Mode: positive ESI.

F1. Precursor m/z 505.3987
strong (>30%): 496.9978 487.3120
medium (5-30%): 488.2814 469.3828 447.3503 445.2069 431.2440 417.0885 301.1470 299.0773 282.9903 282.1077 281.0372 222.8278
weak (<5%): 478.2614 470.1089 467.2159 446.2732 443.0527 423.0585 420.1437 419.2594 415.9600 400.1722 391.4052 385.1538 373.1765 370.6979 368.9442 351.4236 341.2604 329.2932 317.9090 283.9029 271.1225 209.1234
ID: Ion formula probably C30H53N2O4+. This scan alone may not settle the call. Much of the strong signal is not assigned to this ion. RT = 943 s

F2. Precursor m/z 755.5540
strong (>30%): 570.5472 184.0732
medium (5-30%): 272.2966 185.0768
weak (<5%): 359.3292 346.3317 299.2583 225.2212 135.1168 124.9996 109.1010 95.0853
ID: Candidate ion formulas, none certain: C45H75N2O7+, score 0.19. RT = 945 s

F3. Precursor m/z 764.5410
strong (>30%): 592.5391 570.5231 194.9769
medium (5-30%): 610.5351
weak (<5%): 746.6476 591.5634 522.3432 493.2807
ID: Ion formula probably C40H79NO10P+. RT = 951 s

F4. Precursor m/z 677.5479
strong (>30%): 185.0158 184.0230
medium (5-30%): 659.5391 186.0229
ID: Ion formula probably C37H76N2O6P+. What was isolated is the M+2 isotope of that ion. RT = 955 s

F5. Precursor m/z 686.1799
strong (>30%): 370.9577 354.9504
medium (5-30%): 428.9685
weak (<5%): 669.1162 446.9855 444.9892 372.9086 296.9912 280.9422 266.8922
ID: Reads as siloxane background ion. This scan alone may not settle the call. RT = 958 s

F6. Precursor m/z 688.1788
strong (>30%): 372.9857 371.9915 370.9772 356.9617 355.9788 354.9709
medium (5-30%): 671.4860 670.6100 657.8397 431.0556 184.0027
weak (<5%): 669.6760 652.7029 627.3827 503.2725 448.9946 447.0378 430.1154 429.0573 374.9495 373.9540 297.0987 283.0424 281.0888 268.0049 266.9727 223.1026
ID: Reads as siloxane background ion. This scan alone may not settle the call. RT = 961 s

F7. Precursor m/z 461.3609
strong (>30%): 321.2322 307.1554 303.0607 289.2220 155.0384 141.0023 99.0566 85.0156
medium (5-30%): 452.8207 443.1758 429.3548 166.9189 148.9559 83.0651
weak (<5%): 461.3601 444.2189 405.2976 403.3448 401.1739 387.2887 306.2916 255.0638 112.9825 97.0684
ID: Ion formula probably C29H49O4+. This scan alone may not settle the call. Much of the strong signal is not assigned to this ion. RT = 964 s

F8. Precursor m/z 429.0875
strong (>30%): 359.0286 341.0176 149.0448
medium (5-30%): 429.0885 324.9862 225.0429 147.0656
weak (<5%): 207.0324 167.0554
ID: Reads as siloxane background ion. RT = 971 s

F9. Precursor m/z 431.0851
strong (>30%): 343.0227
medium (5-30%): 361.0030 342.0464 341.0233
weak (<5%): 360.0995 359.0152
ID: Reads as inorganic or metal-containing ion. This scan alone may not settle the call. RT = 972 s

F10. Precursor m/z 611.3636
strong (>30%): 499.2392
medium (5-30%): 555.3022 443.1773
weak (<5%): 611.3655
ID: Ion formula probably C40H52O3P+. Likely class: Benzene and substituted derivatives. RT = 979 s.
Assigned peaks: 443.1773 = C28H28O3P+; 499.2392 = C32H36O3P+; 555.3022 = C36H44O3P+ (C4H8 lost); 611.3655 = precursor
Chance of each structure for C40H51O3P [M+H]+: 0.10 CC(C)(C)c1ccc(OP(Oc2ccc(-c3ccccc3)cc2)Oc2ccc(C(C)(C)C)cc2C(C)(C)C)c(C(C)(C)C)c1 (in silico); 0.90 other

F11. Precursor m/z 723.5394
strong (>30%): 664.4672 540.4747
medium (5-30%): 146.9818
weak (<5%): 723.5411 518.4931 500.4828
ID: A weak lead: SM 34:2;O2, C39H77N2O6P, [M+Na]+. RT = 986 s.
Assigned peaks: 146.9818 = C2H5NaO4P+; 664.4672 = C36H68NNaO6P+ (C3H9N lost); 723.5411 = precursor

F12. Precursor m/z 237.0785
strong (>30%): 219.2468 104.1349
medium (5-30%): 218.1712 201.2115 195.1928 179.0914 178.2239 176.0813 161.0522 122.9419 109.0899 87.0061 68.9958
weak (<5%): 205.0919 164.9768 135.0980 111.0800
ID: Ion formula probably C12H14ClN2O+. This scan alone may not settle the call. Much of the strong signal is not assigned to this ion. RT = 998 s

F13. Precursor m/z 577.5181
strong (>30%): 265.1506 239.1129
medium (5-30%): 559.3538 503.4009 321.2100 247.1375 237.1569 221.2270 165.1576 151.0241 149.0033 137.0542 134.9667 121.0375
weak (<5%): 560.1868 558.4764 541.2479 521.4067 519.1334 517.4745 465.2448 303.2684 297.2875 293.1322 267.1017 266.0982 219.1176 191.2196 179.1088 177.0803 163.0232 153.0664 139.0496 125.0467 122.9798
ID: The ion is C37H69O4+. This scan alone may not settle the call. Much of the strong signal is not assigned to this ion. RT = 1001 s

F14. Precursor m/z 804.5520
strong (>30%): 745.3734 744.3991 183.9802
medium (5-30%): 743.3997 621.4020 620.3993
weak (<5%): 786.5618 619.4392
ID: The ion is C46H79NO8P+. This scan alone may not settle the call. Much of the strong signal is not assigned to this ion. RT = 1002 s

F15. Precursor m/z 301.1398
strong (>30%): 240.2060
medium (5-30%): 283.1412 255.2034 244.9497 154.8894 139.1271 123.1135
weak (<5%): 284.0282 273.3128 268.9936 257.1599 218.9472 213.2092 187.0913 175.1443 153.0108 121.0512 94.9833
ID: The ion is C16H22NaO4+. This ion alone may not settle the call. RT = 1007 s

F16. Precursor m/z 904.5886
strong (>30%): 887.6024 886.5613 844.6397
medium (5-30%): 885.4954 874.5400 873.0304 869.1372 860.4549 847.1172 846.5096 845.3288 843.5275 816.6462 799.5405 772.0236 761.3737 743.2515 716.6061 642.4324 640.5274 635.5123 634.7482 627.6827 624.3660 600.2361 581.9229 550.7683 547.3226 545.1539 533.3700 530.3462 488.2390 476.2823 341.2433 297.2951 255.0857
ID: Ion formula probably C47H87NO13P+. Much of the strong signal is not assigned to this ion. RT = 1014 s

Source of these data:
Species: Homo sapiens
Mass spectrometer: LTQ Velos ETD
Sample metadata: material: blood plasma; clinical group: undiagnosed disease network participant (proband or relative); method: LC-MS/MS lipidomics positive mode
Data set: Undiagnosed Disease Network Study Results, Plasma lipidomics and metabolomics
